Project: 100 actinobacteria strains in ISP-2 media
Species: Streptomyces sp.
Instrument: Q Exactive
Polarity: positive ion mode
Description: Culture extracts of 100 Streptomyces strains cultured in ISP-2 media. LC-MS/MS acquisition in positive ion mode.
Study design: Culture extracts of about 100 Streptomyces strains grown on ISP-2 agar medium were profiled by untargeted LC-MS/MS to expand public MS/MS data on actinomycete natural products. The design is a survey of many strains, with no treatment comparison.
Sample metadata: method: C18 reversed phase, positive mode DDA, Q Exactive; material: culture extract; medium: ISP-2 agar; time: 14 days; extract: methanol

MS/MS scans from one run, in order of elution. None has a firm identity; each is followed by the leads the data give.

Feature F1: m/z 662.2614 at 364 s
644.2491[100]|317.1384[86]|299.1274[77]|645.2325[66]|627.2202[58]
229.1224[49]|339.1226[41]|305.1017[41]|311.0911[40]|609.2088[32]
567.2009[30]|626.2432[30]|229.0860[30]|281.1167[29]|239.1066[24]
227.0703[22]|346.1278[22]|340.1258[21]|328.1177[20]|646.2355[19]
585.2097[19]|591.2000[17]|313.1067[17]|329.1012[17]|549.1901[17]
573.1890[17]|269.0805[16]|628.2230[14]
Losses from the precursor: H2O to 644.2491. Ranked ion formulas (unconfirmed): C36H40NO11+, score 0.52. If C36H40NO11+: fragment formulas: 645.2325 C36H37O11+, 644.2491 C36H38NO10+, 627.2202 C36H35O10+, 609.2088 C36H33O9+, 591.2000 C36H31O8+, 585.2097 C34H33O9+, 573.1890 C36H29O7+, 567.2009 C34H31O8+, 549.1901 C34H29O7+, 346.1278 C18H20NO6+, 339.1226 C20H19O5+, 329.1012 C18H17O6+, 328.1177 C18H18NO5+, 317.1384 C18H21O5+, 313.1067 C18H17O5+, 311.0911 C18H15O5+, 305.1017 C16H17O6+, 299.1274 C18H19O4+, 281.1167 C18H17O3+, 269.0805 C16H13O4+, 239.1066 C16H15O2+, 229.1224 C15H17O2+, 229.0860 C14H13O3+, 227.0703 C14H11O3+. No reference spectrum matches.

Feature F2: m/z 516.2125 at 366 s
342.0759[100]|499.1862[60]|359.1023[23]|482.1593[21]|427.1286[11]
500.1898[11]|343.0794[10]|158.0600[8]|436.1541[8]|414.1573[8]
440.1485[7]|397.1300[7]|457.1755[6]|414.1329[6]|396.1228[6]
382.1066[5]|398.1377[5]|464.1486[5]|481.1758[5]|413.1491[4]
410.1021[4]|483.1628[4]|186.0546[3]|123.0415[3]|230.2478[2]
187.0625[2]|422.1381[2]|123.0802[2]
Losses from the precursor: NH3 to 499.1862. Ranked ion formulas (unconfirmed): C29H30N3O6+, score 0.73; C24H35N3NaO6S+, score 0.08. If C29H30N3O6+: main product ions: 499.1862 C29H27N2O6+, 481.1758 C29H25N2O5+, 457.1755 C27H25N2O5+, 440.1485 C27H22NO5+, 436.1541 C28H22NO4+, 427.1286 C25H19N2O5+, 414.1329 C25H20NO5+, 413.1491 C25H21N2O4+, 398.1377 C25H20NO4+, 396.1228 C25H18NO4+, 382.1066 C24H16NO4+, 359.1023 C21H15N2O4+, 342.0759 C21H12NO4+, 158.0600 C10H8NO+. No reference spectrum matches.

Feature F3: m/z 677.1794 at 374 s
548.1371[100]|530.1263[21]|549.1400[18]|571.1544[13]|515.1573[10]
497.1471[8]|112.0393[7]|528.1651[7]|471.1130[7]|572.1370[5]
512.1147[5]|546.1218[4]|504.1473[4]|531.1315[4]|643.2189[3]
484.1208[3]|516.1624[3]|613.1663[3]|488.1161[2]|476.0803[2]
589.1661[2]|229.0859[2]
Losses from the precursor: C5H7NO3 to 548.1371. Small ions: 112.0393 C5H6NO2+. Ranked ion formulas (unconfirmed): C23H38N2O19P+, score 0.27. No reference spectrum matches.

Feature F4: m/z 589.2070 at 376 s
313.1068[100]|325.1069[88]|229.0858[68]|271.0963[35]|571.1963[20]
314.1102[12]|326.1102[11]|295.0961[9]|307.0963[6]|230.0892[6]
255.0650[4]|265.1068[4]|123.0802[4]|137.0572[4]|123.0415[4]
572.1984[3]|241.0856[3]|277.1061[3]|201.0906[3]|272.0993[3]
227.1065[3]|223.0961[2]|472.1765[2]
Losses from the precursor: H2O to 571.1963. Formula: undetermined. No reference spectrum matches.

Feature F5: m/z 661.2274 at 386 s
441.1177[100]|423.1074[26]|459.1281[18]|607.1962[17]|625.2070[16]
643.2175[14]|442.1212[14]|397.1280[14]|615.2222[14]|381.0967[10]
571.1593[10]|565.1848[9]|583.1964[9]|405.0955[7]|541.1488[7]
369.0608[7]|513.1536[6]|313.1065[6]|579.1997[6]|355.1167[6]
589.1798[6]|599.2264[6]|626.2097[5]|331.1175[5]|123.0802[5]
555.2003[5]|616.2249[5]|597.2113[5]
Ion C36H37O12+, likely [M+H]+ of C36H36O12; structure open. Estimated probability 0.75.
Peak formulas, by exact mass: 123.0802 C8H11O+; 313.1065 C18H17O5+; 331.1175 C18H19O6+; 355.1167 C20H19O6+; 369.0608 C19H13O8+; 381.0967 C21H17O7+; 397.1280 C22H21O7+; 405.0955 C23H17O7+; 423.1074 C23H19O8+; 441.1177 C23H21O9+; 459.1281 C23H23O10+; 513.1536 C30H25O8+ loss of C6H12O4; 541.1488 C31H25O9+ loss of C5H12O3; 555.2003 C33H31O8+ loss of C3H6O4; 565.1848 C34H29O8+ loss of C2H8O4; 571.1593 C32H27O10+ loss of C4H10O2; 579.1997 C35H31O8+ loss of CH6O4; 583.1964 C34H31O9+ loss of C2H6O3; 597.2113 C35H33O9+ loss of CH2O2 + H2O; 599.2264 C35H35O9+ loss of CH2O3; 607.1962 C36H31O9+ loss of 3 H2O; 615.2222 C35H35O10+ loss of CH2O2; 625.2070 C36H33O10+ loss of 2 H2O; 643.2175 C36H35O11+ loss of H2O

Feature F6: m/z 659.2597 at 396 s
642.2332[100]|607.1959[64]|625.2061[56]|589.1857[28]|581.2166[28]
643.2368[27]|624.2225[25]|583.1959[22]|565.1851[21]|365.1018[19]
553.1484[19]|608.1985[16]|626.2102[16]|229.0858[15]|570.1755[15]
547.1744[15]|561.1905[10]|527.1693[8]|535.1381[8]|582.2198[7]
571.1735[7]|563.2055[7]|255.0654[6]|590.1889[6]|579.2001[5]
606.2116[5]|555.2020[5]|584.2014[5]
Ion formula probably C36H39N2O10+. Estimated probability 0.65.
Peak formulas, by exact mass: 229.0858 C14H13O3+; 255.0654 C15H11O4+; 365.1018 C21H17O6+; 527.1693 C31H27O8+ loss of C5H12N2O2; 547.1744 C34H27O7+ loss of C2H12N2O3; 555.2020 C33H31O8+ loss of C3H8N2O2; 561.1905 C35H29O7+ loss of CH10N2O3; 563.2055 C35H31O7+ loss of CH8N2O3; 565.1851 C34H29O8+ loss of C2H10N2O2; 570.1755 C32H28NO9+ loss of C4H11NO; 579.2001 C35H31O8+ loss of CH8N2O2; 581.2166 C35H33O8+ loss of CH6N2O2; 583.1959 C34H31O9+ loss of C2H8N2O; 606.2116 C36H32NO8+ loss of 2 H2O + NH3; 624.2225 C36H34NO9+ loss of H2O + NH3; 642.2332 C36H36NO10+ loss of NH3

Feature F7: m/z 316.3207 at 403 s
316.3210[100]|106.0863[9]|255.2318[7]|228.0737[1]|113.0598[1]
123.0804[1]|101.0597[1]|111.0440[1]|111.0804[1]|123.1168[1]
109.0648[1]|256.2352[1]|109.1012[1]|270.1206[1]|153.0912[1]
Small ions: 113.0598 C6H9O2+, 111.0804 C7H11O+, 111.0440 C6H7O2+, 109.1012 C8H13+, 109.0648 C7H9O+, 106.0863 C4H12NO2+, 101.0597 C5H9O2+. Ranked ion formulas (unconfirmed): C19H42NO2+, score 0.32. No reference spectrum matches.

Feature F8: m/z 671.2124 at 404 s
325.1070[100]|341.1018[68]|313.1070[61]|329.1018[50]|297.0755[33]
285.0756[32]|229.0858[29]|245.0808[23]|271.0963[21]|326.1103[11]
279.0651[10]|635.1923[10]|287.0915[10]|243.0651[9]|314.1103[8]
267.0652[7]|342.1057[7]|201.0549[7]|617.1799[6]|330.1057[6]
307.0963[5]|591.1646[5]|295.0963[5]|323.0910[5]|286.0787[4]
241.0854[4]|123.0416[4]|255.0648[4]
Ranked ion formulas (unconfirmed): C25H39N2O19+, score 0.42. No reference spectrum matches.

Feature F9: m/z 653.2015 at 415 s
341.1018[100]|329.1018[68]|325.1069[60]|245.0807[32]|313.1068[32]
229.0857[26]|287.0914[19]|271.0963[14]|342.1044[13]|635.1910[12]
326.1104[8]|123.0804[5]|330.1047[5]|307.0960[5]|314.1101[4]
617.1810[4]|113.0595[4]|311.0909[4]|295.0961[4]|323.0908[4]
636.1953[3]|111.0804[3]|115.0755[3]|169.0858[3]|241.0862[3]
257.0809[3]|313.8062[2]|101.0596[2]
Losses from the precursor: H2O to 635.1910. Ranked ion formulas (unconfirmed): C37H33O11+, score 0.70; C38H29N4O7+, score 0.16. If right, neutral C37H32O11, [M+H]+. If C37H33O11+: main product ions: 635.1910 C37H31O10+, 617.1810 C37H29O9+, 341.1018 C19H17O6+, 329.1018 C18H17O6+, 325.1069 C19H17O5+, 313.1068 C18H17O5+, 311.0909 C18H15O5+, 307.0960 C19H15O4+, 287.0914 C16H15O5+, 271.0963 C16H15O4+, 245.0807 C14H13O4+, 229.0857 C14H13O3+, 123.0804 C8H11O+, 113.0595 C6H9O2+. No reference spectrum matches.

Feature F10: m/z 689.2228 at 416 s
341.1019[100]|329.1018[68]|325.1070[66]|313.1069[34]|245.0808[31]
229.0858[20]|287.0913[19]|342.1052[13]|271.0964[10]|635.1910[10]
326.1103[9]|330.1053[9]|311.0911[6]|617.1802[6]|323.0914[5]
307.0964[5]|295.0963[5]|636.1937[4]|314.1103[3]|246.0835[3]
Losses from the precursor: 3 H2O to 635.1910. Ranked ion formulas (unconfirmed): C25H41N2O20+, score 0.12. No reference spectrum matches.

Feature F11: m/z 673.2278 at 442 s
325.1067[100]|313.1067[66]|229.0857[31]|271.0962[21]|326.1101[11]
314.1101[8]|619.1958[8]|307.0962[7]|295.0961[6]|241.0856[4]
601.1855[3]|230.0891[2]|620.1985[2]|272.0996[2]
Ion formula probably C37H37O12+. This ion alone may not settle the call. Estimated probability 0.75.
Peak formulas, by exact mass: 229.0857 C14H13O3+; 271.0962 C16H15O4+; 295.0961 C18H15O4+; 307.0962 C19H15O4+; 313.1067 C18H17O5+; 325.1067 C19H17O5+; 619.1958 C37H31O9+ loss of 3 H2O

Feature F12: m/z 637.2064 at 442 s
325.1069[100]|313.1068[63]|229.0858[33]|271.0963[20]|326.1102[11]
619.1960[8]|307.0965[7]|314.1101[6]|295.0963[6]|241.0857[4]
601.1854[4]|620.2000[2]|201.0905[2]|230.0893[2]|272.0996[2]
Ion C37H33O10+, likely [M+H]+ of C37H32O10; structure open. Estimated probability 0.87.
Candidates for C37H32O10 [M+H]+, with the chance of each: CCCc1cc(=O)c2c(Cc3cc(O)c(Cc4c(O)cc(Cc5cccc6oc(CCC)cc(=O)c56)oc4=O)c(=O)o3)cccc2o1 (in silico), p=22%; something else, p=78%
Peak formulas, by exact mass: 229.0858 C14H13O3+; 271.0963 C16H15O4+; 295.0963 C18H15O4+; 307.0965 C19H15O4+; 313.1068 C18H17O5+; 325.1069 C19H17O5+; 619.1960 C37H31O9+ loss of H2O

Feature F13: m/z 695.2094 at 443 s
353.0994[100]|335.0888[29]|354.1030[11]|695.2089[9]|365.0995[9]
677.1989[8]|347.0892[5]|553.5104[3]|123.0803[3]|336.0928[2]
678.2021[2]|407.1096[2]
Ranked ion formulas (unconfirmed): C32H40O15P+, score 0.68; C37H36NaO12+, score 0.26. If right, neutral C32H39O15P, [M+H]+. If C32H40O15P+: peaks explained: 677.1989 C32H38O14P+, 365.0995 C14H22O9P+, 353.0994 C13H22O9P+, 347.0892 C14H20O8P+, 335.0888 C13H20O8P+. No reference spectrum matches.

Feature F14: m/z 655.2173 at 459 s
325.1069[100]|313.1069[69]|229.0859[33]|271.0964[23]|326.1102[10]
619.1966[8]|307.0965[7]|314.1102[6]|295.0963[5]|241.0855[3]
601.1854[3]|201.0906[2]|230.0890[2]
Ion C37H35O11+, likely [M+H]+ of C37H34O11; structure open. Estimated probability 0.79.
Peak formulas, by exact mass: 229.0859 C14H13O3+; 271.0964 C16H15O4+; 295.0963 C18H15O4+; 307.0965 C19H15O4+; 313.1069 C18H17O5+; 325.1069 C19H17O5+; 619.1966 C37H31O9+ loss of 2 H2O

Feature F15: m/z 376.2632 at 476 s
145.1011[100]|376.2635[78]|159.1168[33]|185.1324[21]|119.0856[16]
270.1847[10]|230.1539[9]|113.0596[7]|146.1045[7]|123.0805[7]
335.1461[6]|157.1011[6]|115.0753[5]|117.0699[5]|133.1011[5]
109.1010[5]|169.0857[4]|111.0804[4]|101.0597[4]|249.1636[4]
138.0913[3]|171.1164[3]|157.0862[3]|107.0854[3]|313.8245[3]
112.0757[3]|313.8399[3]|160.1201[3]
Ion formula probably C26H34NO+. A better scan would help confirm this. Estimated probability 0.72.
Candidates for C26H33NO [M+H]+, with the chance of each: CCCCCC=CCC=CCCCc1c(C)c(O)cc2c1[nH]c1ccccc12 (in silico), p=11%; something else, p=89%
Peak formulas, by exact mass: 109.1010 C8H13+; 111.0804 C7H11O+; 117.0699 C9H9+; 119.0856 C9H11+; 123.0805 C8H11O+; 133.1011 C10H13+; 145.1011 C11H13+; 157.1011 C12H13+; 159.1168 C12H15+; 185.1324 C14H17+ loss of C12H17NO; 230.1539 C15H20NO+ loss of C11H14; 270.1847 C18H24NO+ loss of C8H10; 376.2635 C26H34NO+ precursor
